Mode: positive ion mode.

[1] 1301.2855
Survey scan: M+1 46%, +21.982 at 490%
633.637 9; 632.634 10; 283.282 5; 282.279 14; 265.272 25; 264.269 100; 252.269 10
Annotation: Ion formula C84H167N2O6+; adduct and structure open. The selected precursor is its M+1 isotope peak. Retention time: 12.9 min.

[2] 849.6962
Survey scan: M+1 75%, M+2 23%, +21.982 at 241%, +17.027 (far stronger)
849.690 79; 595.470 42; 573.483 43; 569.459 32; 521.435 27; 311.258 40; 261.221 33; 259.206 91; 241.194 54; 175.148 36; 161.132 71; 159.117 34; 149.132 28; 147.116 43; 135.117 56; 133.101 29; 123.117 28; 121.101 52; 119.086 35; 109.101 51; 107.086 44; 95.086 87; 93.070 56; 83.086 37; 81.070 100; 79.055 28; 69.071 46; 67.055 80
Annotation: Fragments with one fitting formula: 161.132 C12H17+, 159.117 C12H15+, 135.117 C10H15+, 133.101 C10H13+, 123.117 C9H15+, 121.101 C9H13+, 119.086 C9H11+, 109.101 C8H13+, 107.086 C8H11+, 95.086 C7H11+, 93.070 C7H9+, 83.086 C6H11+, 81.070 C6H9+, 79.055 C6H7+, 69.071 C5H9+, 67.055 C5H7+. No formula scored well. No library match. Retention time: 13.2 min.

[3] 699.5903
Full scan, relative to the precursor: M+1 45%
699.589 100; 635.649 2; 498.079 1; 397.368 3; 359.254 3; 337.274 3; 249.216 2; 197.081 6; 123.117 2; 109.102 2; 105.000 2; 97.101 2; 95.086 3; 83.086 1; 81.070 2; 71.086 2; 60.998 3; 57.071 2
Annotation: Fragments with one fitting formula: 123.117 C9H15+, 109.102 C8H13+, 97.101 C7H13+, 95.086 C7H11+, 83.086 C6H11+, 81.070 C6H9+, 71.086 C5H11+, 57.071 C4H9+. No formula scored well. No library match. Retention time: 12.8 min.

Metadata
Organism: Mus musculus
Mass spectrometer: Thermo Q Exactive HF-X Orbitrap
Genotype: wild type
Method: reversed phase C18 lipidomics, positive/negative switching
Material: liver
Extract: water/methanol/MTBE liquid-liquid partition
Strain: C57BL/6J
This injection: experimental factor(s): p53 +/+
Data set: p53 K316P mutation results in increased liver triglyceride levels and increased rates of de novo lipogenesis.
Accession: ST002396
